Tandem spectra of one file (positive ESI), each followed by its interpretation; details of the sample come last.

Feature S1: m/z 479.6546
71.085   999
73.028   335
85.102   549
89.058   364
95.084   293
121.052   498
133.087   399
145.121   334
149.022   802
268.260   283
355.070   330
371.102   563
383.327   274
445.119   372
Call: Reads as siloxane background ion. A better scan would help confirm this. Estimated probability 0.93. It comes off at 13.2 min.

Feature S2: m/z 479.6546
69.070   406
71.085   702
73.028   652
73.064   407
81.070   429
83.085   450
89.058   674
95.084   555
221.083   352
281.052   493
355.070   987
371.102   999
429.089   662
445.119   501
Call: Low-mass fragments fit 81.070 C6H9+, 73.028 C3H5O2+, 69.070 C5H9+. It comes off at 13.2 min.

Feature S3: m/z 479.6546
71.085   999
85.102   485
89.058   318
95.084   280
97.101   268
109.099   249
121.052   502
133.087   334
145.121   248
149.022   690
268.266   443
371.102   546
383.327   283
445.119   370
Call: Reads as siloxane background ion. A better scan would help confirm this. Estimated probability 0.93. It comes off at 13.2 min.

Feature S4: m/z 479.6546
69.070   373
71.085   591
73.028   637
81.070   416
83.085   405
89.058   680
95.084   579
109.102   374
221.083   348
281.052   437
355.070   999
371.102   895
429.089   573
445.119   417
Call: Low-mass fragments fit 81.070 C6H9+, 73.028 C3H5O2+, 69.070 C5H9+. It comes off at 13.2 min.

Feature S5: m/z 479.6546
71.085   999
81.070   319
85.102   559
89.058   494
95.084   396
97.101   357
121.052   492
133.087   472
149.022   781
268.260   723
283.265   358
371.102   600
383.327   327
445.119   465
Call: Reads as siloxane background ion. A better scan would help confirm this. Estimated probability 0.93. It comes off at 13.3 min.

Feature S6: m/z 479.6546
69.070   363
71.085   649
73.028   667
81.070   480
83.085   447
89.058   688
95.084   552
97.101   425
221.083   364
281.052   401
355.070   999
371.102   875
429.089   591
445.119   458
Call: Low-mass fragments fit 97.101 C7H13+, 81.070 C6H9+, 73.028 C3H5O2+, 69.070 C5H9+. It comes off at 13.3 min.

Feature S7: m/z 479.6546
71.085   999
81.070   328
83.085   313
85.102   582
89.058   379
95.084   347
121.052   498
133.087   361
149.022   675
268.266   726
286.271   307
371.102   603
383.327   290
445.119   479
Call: Reads as siloxane background ion. A better scan would help confirm this. Estimated probability 0.93. It comes off at 13.3 min.

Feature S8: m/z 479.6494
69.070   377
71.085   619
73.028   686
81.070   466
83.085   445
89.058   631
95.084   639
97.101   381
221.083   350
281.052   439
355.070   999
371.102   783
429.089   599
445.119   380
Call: Low-mass fragments fit 97.101 C7H13+, 81.070 C6H9+, 73.028 C3H5O2+, 69.070 C5H9+. It comes off at 13.3 min.

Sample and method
Study organism: Water
Preparation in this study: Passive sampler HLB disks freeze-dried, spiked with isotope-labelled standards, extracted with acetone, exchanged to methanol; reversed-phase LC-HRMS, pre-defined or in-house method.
Method: in-house method, reversed-phase LC-HRMS
Material: drinking water passive sampler extract
MassIVE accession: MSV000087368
